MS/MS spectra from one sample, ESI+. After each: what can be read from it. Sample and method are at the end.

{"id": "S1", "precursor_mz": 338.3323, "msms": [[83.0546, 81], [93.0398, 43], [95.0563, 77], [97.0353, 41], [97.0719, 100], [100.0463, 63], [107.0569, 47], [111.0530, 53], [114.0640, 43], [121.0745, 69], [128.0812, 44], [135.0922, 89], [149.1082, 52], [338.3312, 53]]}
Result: Small ions: 135.0922 C8H11N2+, 128.0812 C5H10N3O+. tR 6.8 min.

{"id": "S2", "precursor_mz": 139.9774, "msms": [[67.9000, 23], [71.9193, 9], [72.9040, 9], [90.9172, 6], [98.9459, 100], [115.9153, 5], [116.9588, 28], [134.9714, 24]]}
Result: Reads as inorganic or metal-containing ion. Confidence 0.80. tR 9.6 min.

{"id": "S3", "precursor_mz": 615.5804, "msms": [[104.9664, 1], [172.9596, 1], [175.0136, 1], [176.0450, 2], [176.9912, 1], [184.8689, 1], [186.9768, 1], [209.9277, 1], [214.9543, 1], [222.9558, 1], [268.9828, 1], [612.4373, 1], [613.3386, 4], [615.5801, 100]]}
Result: Reads as inorganic or metal-containing ion. This scan alone may not settle the call. Confidence 0.78. tR 9.1 min.

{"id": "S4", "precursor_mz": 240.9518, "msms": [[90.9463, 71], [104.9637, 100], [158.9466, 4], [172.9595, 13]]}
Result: Reads as inorganic or metal-containing ion. Confidence 0.80. tR 9.3 min.

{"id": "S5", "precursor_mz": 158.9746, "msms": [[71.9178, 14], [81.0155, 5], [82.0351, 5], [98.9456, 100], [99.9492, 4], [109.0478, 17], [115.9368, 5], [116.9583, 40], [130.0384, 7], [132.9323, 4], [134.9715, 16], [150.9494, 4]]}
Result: Reads as inorganic or metal-containing ion. Confidence 0.80. tR 9.8 min.

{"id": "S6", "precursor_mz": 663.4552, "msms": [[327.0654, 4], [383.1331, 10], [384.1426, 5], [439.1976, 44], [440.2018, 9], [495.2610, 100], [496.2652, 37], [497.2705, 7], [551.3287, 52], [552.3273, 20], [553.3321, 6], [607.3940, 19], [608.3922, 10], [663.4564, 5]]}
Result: Tentative composition C42H64O4P+. This spectrum alone may not be enough to confirm it. tR 8.4 min.

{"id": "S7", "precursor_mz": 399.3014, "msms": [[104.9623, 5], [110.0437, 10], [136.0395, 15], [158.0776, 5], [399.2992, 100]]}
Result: Tentative composition C25H39N2O2+. tR 5.8 min.

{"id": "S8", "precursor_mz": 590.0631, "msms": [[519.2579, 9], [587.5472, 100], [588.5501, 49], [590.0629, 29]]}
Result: Reads as inorganic or metal-containing ion. Confidence 0.80. tR 7.4 min.

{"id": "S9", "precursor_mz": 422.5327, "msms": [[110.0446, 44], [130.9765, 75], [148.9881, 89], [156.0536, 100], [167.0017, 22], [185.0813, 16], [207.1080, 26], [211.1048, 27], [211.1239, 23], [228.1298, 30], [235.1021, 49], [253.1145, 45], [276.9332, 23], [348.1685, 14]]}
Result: Reads as inorganic or metal-containing ion. This scan alone may not settle the call. Confidence 0.78. tR 9.9 min.

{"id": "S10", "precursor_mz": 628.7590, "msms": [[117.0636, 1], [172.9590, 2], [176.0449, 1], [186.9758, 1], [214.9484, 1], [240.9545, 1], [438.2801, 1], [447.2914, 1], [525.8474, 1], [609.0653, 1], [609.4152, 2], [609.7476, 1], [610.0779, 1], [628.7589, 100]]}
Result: Reads as inorganic or metal-containing ion. This scan alone may not settle the call. Confidence 0.78. tR 7.7 min.

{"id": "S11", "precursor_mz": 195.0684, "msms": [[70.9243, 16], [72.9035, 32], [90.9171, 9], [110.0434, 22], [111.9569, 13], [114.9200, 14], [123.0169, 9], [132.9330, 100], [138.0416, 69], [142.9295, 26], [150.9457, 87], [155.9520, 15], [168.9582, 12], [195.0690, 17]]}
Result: Reads as inorganic or metal-containing ion. Confidence 0.80. tR 9.6 min.

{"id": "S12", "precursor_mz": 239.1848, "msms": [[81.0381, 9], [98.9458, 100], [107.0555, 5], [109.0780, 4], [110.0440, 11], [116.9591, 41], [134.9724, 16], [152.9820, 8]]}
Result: Reads as inorganic or metal-containing ion. Confidence 0.80. tR 4.7 min.

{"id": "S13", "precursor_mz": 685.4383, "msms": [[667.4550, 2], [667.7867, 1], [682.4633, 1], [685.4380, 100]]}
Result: Ion formula C42H63NaO4P+; adduct and structure open. This ion alone may not settle the call. tR 8.2 min.

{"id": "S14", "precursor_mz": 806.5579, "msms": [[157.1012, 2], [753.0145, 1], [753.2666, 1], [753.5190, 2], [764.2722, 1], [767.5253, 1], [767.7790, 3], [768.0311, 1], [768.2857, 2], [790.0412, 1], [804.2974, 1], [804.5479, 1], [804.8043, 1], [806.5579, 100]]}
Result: Small ions: 157.1012 C12H13+. tR 7.7 min.

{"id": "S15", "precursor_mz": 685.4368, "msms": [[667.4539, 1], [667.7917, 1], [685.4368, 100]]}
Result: Ion formula C42H63NaO4P+; adduct and structure open. This ion alone may not settle the call. tR 8.2 min.

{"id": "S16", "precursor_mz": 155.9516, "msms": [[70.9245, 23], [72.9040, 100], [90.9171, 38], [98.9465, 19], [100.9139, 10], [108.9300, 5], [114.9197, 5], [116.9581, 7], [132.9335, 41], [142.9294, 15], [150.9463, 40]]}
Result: Reads as inorganic or metal-containing ion. Confidence 0.80. tR 9.5 min.

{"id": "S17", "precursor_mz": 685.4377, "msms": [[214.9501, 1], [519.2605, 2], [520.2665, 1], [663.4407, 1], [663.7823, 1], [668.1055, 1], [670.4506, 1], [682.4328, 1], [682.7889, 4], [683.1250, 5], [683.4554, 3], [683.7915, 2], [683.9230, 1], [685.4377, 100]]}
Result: Tentative composition C42H63NaO4P+. This ion alone may not settle the call. tR 7.1 min.

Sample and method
Sample origin: Paenibacillus
Acquired on: impact HD
Study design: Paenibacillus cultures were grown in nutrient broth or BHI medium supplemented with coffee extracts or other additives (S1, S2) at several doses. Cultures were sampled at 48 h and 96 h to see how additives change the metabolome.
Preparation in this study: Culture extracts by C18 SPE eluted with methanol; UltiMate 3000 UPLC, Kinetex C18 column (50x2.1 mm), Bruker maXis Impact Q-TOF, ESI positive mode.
Run details: treatment: no additive; time: 48 h; material: bacterial culture extract; medium: Nutrient Broth
Title: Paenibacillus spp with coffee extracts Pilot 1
Tags: Paenibacillus, Coffee
